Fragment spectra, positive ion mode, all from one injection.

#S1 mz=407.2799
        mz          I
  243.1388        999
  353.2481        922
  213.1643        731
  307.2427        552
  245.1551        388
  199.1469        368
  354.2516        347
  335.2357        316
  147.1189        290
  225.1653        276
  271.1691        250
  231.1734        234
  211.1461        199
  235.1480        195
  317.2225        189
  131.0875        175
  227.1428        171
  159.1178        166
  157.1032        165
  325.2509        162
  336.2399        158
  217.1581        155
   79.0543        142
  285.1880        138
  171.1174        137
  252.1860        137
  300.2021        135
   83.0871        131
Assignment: Composition C24H39O5+; not identified further. A better scan would help confirm this. Observed at 4.5 min.

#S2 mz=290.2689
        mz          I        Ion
  242.2489        999 C15H32NO+ loss of CH4O2
  290.2676        469 C16H36NO3+ (precursor)
   88.0761        199 C4H10NO+
  214.1155        199
  232.1228        192
  243.2502        182
  223.1134        173
  118.0875        141 C5H12NO2+
  275.0948        116
  193.0989         90
  225.0438         89
  214.8887         88
  200.1623         77
  167.0978         75
  182.0554         75
  205.1031         73
  250.1239         73
  203.8402         71
  182.0946         70
  245.1566         70
  173.0936         69
   85.1008         67   C6H13+
  178.9409         67
  197.9531         67
  209.1297         67
  128.0491         66
   91.0576         64
  199.0606         64
Assignment: Best ion formula, uncertain: C16H36NO3+. Observed at 4.5 min.

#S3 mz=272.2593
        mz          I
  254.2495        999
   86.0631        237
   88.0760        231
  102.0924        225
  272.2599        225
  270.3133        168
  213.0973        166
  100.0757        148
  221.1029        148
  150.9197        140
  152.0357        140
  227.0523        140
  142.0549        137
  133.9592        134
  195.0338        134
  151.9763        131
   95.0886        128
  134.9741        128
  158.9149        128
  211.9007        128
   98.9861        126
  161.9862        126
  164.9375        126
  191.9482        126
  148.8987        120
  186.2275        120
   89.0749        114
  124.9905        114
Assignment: Composition C16H34NO2+; not identified further. Some main peaks are unassigned, so the spectrum may be mixed. Observed at 4.5 min.

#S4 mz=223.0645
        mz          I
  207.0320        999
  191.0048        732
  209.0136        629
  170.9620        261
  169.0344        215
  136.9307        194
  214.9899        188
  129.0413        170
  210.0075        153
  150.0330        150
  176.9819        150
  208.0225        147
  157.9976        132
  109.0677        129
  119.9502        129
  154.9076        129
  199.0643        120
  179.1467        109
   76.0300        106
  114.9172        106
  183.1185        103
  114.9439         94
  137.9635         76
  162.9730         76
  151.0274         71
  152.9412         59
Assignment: Best ion formula, uncertain: C9H19S3+. A better scan would help confirm this. Some main peaks are unassigned, so the spectrum may be mixed. Observed at 4.6 min.

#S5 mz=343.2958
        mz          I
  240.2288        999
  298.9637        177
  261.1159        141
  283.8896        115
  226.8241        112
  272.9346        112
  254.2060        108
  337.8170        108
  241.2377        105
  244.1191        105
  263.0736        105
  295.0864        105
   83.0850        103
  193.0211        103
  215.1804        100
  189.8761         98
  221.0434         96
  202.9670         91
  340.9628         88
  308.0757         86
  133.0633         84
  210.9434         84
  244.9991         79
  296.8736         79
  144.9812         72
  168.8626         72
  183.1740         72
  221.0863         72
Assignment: Best ion formula, uncertain: C19H39N2O3+. Some main peaks are unassigned, so the spectrum may be mixed. Observed at 4.6 min.

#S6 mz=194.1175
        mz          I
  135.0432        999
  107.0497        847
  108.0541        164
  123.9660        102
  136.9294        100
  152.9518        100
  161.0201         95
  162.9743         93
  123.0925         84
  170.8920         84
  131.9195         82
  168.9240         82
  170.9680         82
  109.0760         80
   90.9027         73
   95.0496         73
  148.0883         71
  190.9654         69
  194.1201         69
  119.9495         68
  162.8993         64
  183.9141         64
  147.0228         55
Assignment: Composition C11H16NO2+; not identified further. A better scan would help confirm this. Observed at 4.6 min.

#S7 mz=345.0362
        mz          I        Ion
  299.0312        999 C15H11N2OS2+ loss of CH2O2
  241.0435        576 C13H9N2OS+
  258.0075        518
  345.0409        238 C16H13N2O3S2+ (precursor)
   98.9786        169 C3HNOS+•
  301.0265        156
  259.0044        129
   95.0844        120
  183.9981        113
  300.0377        113
  176.8906        111
  284.8663         98
  113.0604         93
  245.8445         91
  168.0907         87
  226.0216         82
  322.0753         82
  265.0388         78
  302.9947         78
  251.8365         76
  294.9692         76
  313.8546         76
   86.9900         74  C3H3OS+
  155.0000         74  C7H7S2+
  332.2192         74
  158.9308         73
  254.2473         73
  330.0699         73
Assignment: C16H13N2O3S2+; most likely C16H12N2O3S2 as [M+H]+. No structure assigned. A better scan would help confirm this. Observed at 4.8 min.

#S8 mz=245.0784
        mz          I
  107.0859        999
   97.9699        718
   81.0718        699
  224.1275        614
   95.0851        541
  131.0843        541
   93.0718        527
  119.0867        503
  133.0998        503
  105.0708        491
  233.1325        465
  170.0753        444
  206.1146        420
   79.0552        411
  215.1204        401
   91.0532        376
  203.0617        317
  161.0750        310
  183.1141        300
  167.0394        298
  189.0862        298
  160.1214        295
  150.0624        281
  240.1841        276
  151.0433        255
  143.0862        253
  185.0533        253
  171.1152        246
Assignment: Best ion formula, uncertain: C12H14NaO4+. Some main peaks are unassigned, so the spectrum may be mixed. Observed at 4.9 min.

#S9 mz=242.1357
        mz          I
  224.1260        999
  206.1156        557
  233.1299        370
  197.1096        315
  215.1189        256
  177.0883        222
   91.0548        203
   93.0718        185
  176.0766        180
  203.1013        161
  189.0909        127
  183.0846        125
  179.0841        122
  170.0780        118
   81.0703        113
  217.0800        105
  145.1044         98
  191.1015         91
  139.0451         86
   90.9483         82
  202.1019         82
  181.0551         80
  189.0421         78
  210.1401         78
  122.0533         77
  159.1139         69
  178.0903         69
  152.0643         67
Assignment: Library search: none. Formula: undetermined. Mass differences fit H2O to 224.1260, 2 H2O to 206.1156. Observed at 4.9 min.

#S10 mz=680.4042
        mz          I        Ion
  355.2661        999 C24H35O2+
  356.2689        442
  373.2736        318 C24H37O3+
  374.2834        151 C24H38O3+•
  465.2545        131
  447.2156         96
  632.9022         73
  546.2310         72
  410.7611         71
  614.8868         70
  419.7691         68
  652.3554         63
  447.2478         61
  623.3998         59
  651.3962         58
  624.4053         57
  348.0937         56 C13H18NO10+
  484.2779         55 C21H42NO11+
  449.2528         54
  477.7539         52
  391.2846         51 C24H39O4+
  431.2833         51 C26H39O5+
  337.2498         50
  226.9611         50
  642.8757         47
  428.2556         46
  623.5083         46
  313.0192         45 C12H9O10+
Assignment: Best ion formula, uncertain: C36H58NO11+. A better scan would help confirm this. Observed at 4.9 min.

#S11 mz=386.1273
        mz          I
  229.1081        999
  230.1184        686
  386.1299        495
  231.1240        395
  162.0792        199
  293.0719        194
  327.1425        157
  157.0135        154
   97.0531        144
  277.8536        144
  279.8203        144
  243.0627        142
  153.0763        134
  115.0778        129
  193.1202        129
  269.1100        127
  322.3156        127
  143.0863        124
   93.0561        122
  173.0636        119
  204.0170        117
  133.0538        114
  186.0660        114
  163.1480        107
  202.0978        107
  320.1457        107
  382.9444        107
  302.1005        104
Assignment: Composition C18H20N5O3S+; not identified further. A better scan would help confirm this. Observed at 5.0 min.

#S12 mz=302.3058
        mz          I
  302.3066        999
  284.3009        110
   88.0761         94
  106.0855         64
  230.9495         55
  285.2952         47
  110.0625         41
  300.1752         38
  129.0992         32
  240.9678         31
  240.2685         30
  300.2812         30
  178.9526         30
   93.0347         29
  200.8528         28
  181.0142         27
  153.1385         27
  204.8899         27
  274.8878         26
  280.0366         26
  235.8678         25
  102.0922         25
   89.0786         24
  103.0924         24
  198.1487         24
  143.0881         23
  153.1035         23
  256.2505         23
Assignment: Best ion formula, uncertain: C18H40NO2+. Observed at 5.1 min.

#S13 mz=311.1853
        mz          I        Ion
  209.1176        999 C12H17O3+
  237.1109        230
  153.0551        170  C8H9O3+
  163.1160        123
  191.1071        118 C12H15O2+
  111.0445         99  C6H7O2+
  181.1238         92 C11H17O2+
  181.0516         57
  238.1153         56
  192.0395         50
  210.1213         46
  246.0085         45
  174.8994         39
  149.1014         36
  182.1266         32
  125.0668         32
  239.0102         32
  139.0414         31
  235.9267         30
  285.1057         30
  263.1610         30
  105.0716         29
  120.0191         29
  146.9033         28
  240.9040         28
  111.0801         28
  267.0970         28
  139.0115         27
Assignment: Best ion formula, uncertain: C17H27O5+. A better scan would help confirm this. Observed at 5.1 min.
Candidates for C17H26O5 [M+H]+, with the chance of each: COCCCOc1cc(CC(C(=O)O)C(C)C)ccc1OC (12%) | other (88%)

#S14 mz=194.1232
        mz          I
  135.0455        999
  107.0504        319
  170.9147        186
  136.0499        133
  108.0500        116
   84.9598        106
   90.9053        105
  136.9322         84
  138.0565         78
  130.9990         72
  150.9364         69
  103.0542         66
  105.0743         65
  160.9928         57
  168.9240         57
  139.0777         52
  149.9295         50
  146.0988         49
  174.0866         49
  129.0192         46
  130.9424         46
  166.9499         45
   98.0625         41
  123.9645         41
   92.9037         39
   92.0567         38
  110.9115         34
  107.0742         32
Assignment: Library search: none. Formula: undetermined. Observed at 5.2 min.

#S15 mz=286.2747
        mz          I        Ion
  256.2642        999 C16H34NO+ loss of CH2O
  268.2653        495 C17H34NO+ loss of H2O
  286.2742        364 C17H36NO2+ (precursor)
  240.2717        310
  257.2677        250
  250.2553        155 C17H32N+ loss of 2 H2O
   86.0621        108
  226.2531         89 C15H32N+ loss of C2H4O2
   83.0855         64   C6H11+
   85.1027         63
  269.2674         63
  124.0214         61
  111.1165         56   C8H15+
   81.0713         55    C6H9+
  238.2562         55
  241.2732         55
  228.9130         54
  143.0970         52
  204.7985         46
   84.9622         44
  244.8967         43
  108.0929         42
  245.9408         42
  191.1810         40 C14H23+ loss of C3H13NO2
  156.1759         39
  251.2615         38
  109.1002         36
  189.0222         35
Assignment: Composition C17H36NO2+; not identified further. A better scan would help confirm this. Observed at 5.2 min.

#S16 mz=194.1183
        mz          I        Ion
  135.0440        999 C8H7O2+ loss of C3H9N
  107.0496        994 C7H7O+ loss of C4H9NO
  194.1213        233
  170.9458        124
  136.9323        122
  174.0716        108
  129.0714         99 C10H9+ loss of CH7NO2
  129.0179         92
   81.0713         81    C6H9+
  180.9025         76
   86.0086         72
   90.9040         71
  105.0695         71 C8H9+ loss of C3H7NO2
  108.0534         71
  146.9799         62
   85.9483         60
  149.1057         60
  108.0896         55
  170.9167         42
   82.9327         41
Assignment: Composition C11H16NO2+; not identified further. A better scan would help confirm this. Observed at 5.3 min.

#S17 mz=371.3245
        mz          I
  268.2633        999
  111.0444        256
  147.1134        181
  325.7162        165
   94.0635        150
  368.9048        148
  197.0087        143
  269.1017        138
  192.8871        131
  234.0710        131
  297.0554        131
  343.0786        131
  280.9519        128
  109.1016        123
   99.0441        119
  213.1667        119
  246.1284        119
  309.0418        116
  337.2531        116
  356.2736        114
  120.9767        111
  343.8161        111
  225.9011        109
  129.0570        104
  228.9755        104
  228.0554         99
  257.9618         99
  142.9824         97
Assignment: Best ion formula, uncertain: C21H43N2O3+. A better scan would help confirm this. Some main peaks are unassigned, so the spectrum may be mixed. Observed at 5.3 min.

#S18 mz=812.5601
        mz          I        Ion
  552.5357        999 C35H70NO3+
  553.5393        467
  326.3073        101 C20H40NO2+
  308.2957         77 C20H38NO+
  437.2099         64
  438.2756         63
  426.8643         60
  313.2637         56
  475.9992         56
  554.6312         53
  624.9528         53
  359.1525         50
  681.9483         50
  618.6815         49
  318.8865         47
  576.6981         47
  624.6422         47
  726.8866         47
  284.3067         45
  741.9363         45
  290.8875         44
  316.0221         44
  322.1040         44
  414.8420         44
  133.0662         42   C9H9O+
  341.8977         42
  652.6613         42
  485.4302         41
Assignment: Tentatively the lipid SHexCer 35:0;O3 (C41H81NO12S, [M+H]+). A better scan would help confirm this. Observed at 5.6 min.

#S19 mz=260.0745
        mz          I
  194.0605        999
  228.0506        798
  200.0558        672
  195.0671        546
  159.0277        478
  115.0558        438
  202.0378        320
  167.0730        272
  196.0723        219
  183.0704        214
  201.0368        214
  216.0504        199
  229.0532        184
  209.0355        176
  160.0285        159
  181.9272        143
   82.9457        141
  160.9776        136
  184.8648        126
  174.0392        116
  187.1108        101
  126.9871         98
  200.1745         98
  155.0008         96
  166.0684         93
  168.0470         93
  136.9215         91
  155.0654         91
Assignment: Best ion formula, uncertain: C14H14NO2S+. A better scan would help confirm this. Some main peaks are unassigned, so the spectrum may be mixed. Observed at 5.6 min.

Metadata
Sample origin: Bacteroides fragilis
Acquired on: maXis
Study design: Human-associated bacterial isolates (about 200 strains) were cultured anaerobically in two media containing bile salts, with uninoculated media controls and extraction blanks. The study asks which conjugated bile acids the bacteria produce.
Extract: methanol
Material: bacterial culture
Method: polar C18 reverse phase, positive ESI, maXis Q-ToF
Medium: fecal culture medium with bile salts
Time: 72 h anaerobic incubation
Strain: Bacteroides fragilis CL05T00C42
Project: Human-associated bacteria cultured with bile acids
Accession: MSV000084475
